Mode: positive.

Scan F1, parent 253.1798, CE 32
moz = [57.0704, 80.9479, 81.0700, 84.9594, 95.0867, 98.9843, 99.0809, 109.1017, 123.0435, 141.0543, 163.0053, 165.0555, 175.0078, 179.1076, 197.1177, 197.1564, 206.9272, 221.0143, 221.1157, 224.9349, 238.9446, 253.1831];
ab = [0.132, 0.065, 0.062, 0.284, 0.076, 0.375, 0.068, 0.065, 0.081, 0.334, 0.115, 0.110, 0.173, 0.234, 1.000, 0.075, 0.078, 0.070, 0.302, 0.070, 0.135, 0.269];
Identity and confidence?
Best ion formula, uncertain: C15H25O3+. The spectrum may be mixed. Elutes at 814 s.
Peak assignments: 57.0704: C4H9+; 81.0700: C6H9+; 99.0809: C6H11O+; 109.1017: C8H13+; 123.0435: C7H7O2+; 141.0543: C7H9O3+; 179.1076: C11H15O2+ (loss of C4H10O); 197.1177: C11H17O3+ (loss of C4H8)

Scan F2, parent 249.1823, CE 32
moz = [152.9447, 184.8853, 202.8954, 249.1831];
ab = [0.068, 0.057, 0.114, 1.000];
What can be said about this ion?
Likely inorganic or metal-containing ion. This scan alone may not settle the call. Elutes at 815 s.

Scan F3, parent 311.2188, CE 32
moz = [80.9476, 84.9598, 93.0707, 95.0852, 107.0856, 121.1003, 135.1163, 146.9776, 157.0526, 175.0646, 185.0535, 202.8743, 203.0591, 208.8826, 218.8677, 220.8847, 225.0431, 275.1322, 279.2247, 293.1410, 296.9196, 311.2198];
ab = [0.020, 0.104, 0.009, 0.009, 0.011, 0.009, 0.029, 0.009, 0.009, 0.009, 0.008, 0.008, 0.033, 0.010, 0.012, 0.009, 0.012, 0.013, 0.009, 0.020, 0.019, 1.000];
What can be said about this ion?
Low-mass fragments fit 107.0856 C8H11+, 95.0852 C7H11+. No formula scored well. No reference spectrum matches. Elutes at 815 s.

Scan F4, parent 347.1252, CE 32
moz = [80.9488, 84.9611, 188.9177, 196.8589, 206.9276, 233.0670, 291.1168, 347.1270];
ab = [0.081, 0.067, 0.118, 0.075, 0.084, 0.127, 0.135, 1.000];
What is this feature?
Best ion formula, uncertain: C20H20NaO4+. This ion alone may not settle the call. Elutes at 815 s.

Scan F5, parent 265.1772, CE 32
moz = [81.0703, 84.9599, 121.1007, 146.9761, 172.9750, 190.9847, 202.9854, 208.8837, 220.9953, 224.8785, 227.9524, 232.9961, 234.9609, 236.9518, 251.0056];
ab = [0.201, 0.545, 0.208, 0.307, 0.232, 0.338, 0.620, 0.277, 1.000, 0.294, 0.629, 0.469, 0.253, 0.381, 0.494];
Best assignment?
Low-mass fragments fit 81.0703 C6H9+. No formula scored well. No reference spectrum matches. Elutes at 815 s.

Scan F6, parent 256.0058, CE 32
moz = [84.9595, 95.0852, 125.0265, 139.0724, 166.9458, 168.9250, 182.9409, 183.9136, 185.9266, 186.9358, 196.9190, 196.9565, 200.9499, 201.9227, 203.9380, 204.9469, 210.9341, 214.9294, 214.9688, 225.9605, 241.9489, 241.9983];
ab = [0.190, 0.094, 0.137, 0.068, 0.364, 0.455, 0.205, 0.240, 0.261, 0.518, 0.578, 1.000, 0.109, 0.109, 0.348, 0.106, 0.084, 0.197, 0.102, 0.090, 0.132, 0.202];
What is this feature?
Likely inorganic or metal-containing ion. The spectrum may be mixed. Elutes at 815 s.

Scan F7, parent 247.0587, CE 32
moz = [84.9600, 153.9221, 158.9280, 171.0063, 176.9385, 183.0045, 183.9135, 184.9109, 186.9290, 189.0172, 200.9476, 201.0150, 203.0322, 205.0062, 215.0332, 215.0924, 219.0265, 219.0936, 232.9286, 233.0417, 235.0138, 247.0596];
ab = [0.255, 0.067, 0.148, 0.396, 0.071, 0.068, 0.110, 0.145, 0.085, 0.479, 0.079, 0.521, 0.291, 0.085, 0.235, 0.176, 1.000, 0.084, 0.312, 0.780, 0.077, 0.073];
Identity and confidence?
Losses from the precursor: C2H4 to 219.0265, CH4O to 215.0332. No formula scored well. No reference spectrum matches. Elutes at 815 s.

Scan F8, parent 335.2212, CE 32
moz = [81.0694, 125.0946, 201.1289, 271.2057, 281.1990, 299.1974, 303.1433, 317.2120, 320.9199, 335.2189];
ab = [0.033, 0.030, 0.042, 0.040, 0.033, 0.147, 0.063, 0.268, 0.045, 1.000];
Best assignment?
Losses from the precursor: H2O to 317.2120. Low-mass fragments fit 81.0694 C6H9+. No formula scored well. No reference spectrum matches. The spectrum may be mixed. Elutes at 816 s.

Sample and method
Organism or sample type: Homo sapiens
Instrument: Thermo Q Exactive HF-X Orbitrap
Material: seminal plasma
Clinical group: normal semen quality
Birth outcome: Not-live birth
Sample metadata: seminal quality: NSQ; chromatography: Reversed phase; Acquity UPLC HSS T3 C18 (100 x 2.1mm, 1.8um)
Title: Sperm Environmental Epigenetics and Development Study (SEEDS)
